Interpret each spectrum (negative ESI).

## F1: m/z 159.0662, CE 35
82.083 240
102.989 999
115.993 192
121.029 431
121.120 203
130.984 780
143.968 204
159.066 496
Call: Composition C7H11O4-; not identified further. A better scan would help confirm this. Much of the strong signal is not assigned to this ion. Retention time: 8.0 min.

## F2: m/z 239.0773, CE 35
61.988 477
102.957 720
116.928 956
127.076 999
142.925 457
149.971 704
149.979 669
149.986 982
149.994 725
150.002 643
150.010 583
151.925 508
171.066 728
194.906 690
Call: Best ion formula, uncertain: C8H15O8-. A better scan would help confirm this. Much of the strong signal is not assigned to this ion. Retention time: 8.0 min.

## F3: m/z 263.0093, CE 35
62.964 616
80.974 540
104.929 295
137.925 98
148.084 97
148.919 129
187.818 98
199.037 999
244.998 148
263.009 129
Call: Best ion formula, uncertain: C5H13O8P2-. Retention time: 8.0 min.

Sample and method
Species: Homo sapiens
Mass spectrometer: Thermo Fusion Tribrid Orbitrap
Preparation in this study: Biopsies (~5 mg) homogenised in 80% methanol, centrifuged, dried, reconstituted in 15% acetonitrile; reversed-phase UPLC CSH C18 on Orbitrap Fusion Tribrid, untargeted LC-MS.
Material: colon biopsy
Clinical group: ulcerative colitis
Treatment: before FMT-AID
Sample: chromatography: Reversed phase; ACQUITY UPLC CSH C18 (100 x 1 mm, 1.7 um); sample source: Biopsy
Title: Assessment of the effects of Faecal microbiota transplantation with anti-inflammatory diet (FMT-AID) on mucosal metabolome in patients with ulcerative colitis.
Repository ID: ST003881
